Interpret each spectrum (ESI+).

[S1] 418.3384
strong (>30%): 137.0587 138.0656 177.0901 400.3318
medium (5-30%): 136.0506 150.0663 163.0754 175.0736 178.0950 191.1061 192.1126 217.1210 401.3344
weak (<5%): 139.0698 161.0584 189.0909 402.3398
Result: Best ion formula, uncertain: C27H45O3+. What was isolated is the M+1 isotope of that ion. It comes off at 594 s.

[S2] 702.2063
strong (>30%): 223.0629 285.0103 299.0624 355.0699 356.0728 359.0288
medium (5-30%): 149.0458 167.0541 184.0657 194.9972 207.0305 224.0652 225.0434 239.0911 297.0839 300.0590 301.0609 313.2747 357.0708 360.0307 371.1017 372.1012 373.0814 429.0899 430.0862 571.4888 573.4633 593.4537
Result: Reads as siloxane background ion. It comes off at 754 s.

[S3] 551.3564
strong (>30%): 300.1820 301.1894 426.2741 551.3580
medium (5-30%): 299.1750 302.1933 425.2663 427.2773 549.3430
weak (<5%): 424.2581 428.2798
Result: Best ion formula, uncertain: C32H47N4O4+. It comes off at 182 s.
Annotated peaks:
  551.3580 C32H47N4O4+ (precursor)
  425.2663 C27H37O4+ (C5H10N4 lost)
  424.2581 C25H34N3O3+ (C7H13NO lost)
  299.1750 C18H23N2O2+

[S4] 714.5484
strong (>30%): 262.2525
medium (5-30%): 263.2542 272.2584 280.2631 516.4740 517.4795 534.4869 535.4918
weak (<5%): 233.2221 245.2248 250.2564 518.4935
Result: C40H76NO9+; most likely C40H75NO9 as [M+H]+. No structure assigned. Class: Sphingolipids. It comes off at 736 s.
Annotated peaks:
  535.4918 C38H63O+ (C2H13NO8 lost)
  534.4869 C34H64NO3+ (C6H12O6 lost)
  518.4935 C34H64NO2+ (C6H12O7 lost)
  516.4740 C34H62NO2+ (C6H14O7 lost)
  280.2631 C18H34NO+
  272.2584 C16H34NO2+
  262.2525 C18H32N+

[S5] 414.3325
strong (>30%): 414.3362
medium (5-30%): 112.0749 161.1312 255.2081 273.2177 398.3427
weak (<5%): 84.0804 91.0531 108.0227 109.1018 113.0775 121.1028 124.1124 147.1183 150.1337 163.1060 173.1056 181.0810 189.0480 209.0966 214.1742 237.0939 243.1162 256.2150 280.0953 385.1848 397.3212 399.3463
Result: Best ion formula, uncertain: C27H44NO2+. This scan alone may not settle the call. It comes off at 174 s.

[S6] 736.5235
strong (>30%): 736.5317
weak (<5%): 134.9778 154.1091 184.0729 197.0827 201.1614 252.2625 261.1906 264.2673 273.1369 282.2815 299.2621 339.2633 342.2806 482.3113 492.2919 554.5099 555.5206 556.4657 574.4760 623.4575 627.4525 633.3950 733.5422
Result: A weak lead: PC O-34:6, C42H74NO7P, [M+H]+. This scan alone may not settle the call. It comes off at 737 s.
Annotated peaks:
  736.5317 C42H75NO7P+ (precursor)
  627.4525 C39H64O4P+ (C3H11NO3 lost)
  623.4575 C40H64O3P+ (C2H11NO4 lost)
  342.2806 C23H36NO+
  339.2633 C17H40O4P+
  282.2815 C18H36NO+
  264.2673 C18H34N+
  201.1614 C15H21+
  184.0729 C5H15NO4P+

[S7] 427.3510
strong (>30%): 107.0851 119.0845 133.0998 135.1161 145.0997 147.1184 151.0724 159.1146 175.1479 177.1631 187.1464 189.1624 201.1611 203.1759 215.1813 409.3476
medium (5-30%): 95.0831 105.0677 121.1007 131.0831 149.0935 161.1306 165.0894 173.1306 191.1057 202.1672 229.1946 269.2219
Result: The ion is C29H47O2+. It comes off at 575 s.
Annotated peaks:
  409.3476 C29H45O+ (H2O lost)
  229.1946 C17H25+ (C12H22O2 lost)
  215.1813 C16H23+
  191.1057 C12H15O2+
  189.1624 C14H21+
  187.1464 C14H19+
  177.1631 C13H21+
  175.1479 C13H19+
  173.1306 C13H17+
  165.0894 C10H13O2+
  161.1306 C12H17+
  147.1184 C11H15+
  145.0997 C11H13+
  135.1161 C10H15+
  133.0998 C10H13+
  121.1007 C9H13+
  119.0845 C9H11+
  107.0851 C8H11+

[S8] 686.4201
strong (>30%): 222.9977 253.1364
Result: Best ion formula, uncertain: C44H57NNaO4+. This ion alone may not settle the call. It comes off at 988 s.

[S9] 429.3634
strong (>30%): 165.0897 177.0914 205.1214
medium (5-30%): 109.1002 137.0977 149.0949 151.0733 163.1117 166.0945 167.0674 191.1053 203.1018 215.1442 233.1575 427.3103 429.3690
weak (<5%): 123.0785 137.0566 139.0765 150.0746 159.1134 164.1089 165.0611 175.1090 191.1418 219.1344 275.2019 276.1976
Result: Best ion formula, uncertain: C29H47O2+. What was isolated is the M+2 isotope of that ion. It comes off at 834 s.

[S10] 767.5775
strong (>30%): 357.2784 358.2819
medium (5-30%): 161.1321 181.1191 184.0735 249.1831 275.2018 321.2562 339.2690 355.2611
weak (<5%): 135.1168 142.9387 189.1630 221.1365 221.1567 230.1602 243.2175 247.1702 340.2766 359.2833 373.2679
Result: [M+H]+ of C48H78O7; a weak lead is CC(CCC(=O)OC1CCC2(C)C(CCC3C2CC(O)C2(C)C(C(C)CCC(=O)O)CCC32)C1)C1CCC2C3CCC4CC(O)CCC4(C)C3CC(O)C12C or something close to it. Class: Steroids and steroid derivatives. It comes off at 657 s.
Ranked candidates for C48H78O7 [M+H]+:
  CC(CCC(=O)OC1CCC2(C)C(C1)CC(O)C1C2CCC2(C)C(C(C)CCC(=O)O)CCC12)C1CCC2C3C(O)CC4CC(O)CCC4(C)C3CCC12C (0.12)
  CC(CCC(=O)OC1CCC2(C)C(CCC3C2CC(O)C2(C)C(C(C)CCC(=O)O)CCC32)C1)C1CCC2C3CCC4CC(O)CCC4(C)C3CC(O)C12C (0.08)
  CC(CCC(=O)O)C1CCC2C3C(O)CC4CC(OC(=O)CCC(C)C5CCC6C7CCC8CC(O)CCC8(C)C7CC(O)C56C)CCC4(C)C3CCC12C (0.03)
  CC(CCC(=O)OC1CCC2(C)C(C1)CC(O)C1C2CCC2(C)C(C(C)CCC(=O)O)CCC12)C1CCC2C3CC(O)C4CC(O)CCC4(C)C3CCC12C (0.03)
  CC(CCC(=O)OC1CC2CC(O)CCC2(C)C2CCC3(C)C(C(C)CCC(=O)O)CCC3C12)C1CCC2C3C(O)CC4CC(O)CCC4(C)C3CCC12C (0.03)
  not listed (0.71)
Annotated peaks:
  357.2784 C24H37O2+
  355.2611 C24H35O2+
  339.2690 C24H35O+
  321.2562 C24H33+
  275.2018 C18H27O2+
  249.1831 C16H25O2+
  247.1702 C16H23O2+
  161.1321 C12H17+

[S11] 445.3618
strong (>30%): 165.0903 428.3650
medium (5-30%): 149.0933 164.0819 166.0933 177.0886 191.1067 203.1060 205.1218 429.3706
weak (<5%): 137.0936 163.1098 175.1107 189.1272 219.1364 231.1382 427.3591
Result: C29H49O3+; most likely C29H48O3 as [M+H]+. No structure assigned. Class: Prenol lipids. It comes off at 672 s.
Ranked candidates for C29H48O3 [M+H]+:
  Cc1c(C)c2c(c(C)c1O)CC(=O)C(C)(CCCC(C)CCCC(C)CCCC(C)C)O2 (0.17)
  Cc1c(C)c2c(c(C)c1O)CCC(C)(CCCC(C)CCCC(C)CCCC1(C)CO1)O2 (in silico) (0.06)
  not listed (0.77)
Annotated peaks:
  427.3591 C29H47O2+ (H2O lost)
  231.1382 C15H19O2+
  205.1218 C13H17O2+
  203.1060 C13H15O2+
  191.1067 C12H15O2+
  165.0903 C10H13O2+
  163.1098 C11H15O+

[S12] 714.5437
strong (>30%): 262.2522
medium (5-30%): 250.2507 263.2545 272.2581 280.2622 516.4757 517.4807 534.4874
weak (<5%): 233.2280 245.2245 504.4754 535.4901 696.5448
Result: C40H76NO9+; most likely C40H75NO9 as [M+H]+. No structure assigned. Class: Sphingolipids. It comes off at 737 s.
Annotated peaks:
  534.4874 C34H64NO3+ (C6H12O6 lost)
  516.4757 C34H62NO2+ (C6H14O7 lost)
  280.2622 C18H34NO+
  272.2581 C16H34NO2+
  262.2522 C18H32N+
  250.2507 C17H32N+
  233.2280 C17H29+

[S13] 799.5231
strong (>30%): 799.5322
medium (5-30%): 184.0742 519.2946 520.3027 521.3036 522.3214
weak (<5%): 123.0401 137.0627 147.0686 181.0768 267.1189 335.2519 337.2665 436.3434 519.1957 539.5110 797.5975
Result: A weak lead: PA 42:6, C45H77O8P, [M+Na]+. This ion alone may not settle the call. It comes off at 805 s.
Annotated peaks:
  799.5322 C45H77NaO8P+ (precursor)
  539.5110 C36H68NaO+
  123.0401 C5H8NaO2+

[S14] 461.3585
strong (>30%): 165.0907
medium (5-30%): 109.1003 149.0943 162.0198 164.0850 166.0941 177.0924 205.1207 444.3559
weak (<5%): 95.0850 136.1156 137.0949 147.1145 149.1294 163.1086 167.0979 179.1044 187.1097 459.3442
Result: C29H49O4+; most likely C29H48O4 as [M+H]+. No structure assigned. Class: Prenol lipids. It comes off at 544 s.
Ranked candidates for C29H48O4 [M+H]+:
  13'-carboxy-alpha-tocopherol, Cc1c(C)c2c(c(C)c1O)CCC(C)(CCCC(C)CCCC(C)CCCC(C)C(=O)O)O2 (0.30)
  Cc1c(O)cc2c(c1C)OC(C)(CCCC(C)C(CCC(C)CCCC(C)C)C(=O)O)CC2 (0.05)
  not listed (0.65)
Annotated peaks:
  205.1207 C13H17O2+
  187.1097 C13H15O+
  177.0924 C11H13O2+
  165.0907 C10H13O2+
  149.0943 C10H13O+
  109.1003 C8H13+
  95.0850 C7H11+

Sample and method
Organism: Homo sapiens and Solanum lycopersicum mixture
Instrument: maXis
Extract: 70/30 methanol/water, SPE Oasis HLB
Serum percent: 0
Material: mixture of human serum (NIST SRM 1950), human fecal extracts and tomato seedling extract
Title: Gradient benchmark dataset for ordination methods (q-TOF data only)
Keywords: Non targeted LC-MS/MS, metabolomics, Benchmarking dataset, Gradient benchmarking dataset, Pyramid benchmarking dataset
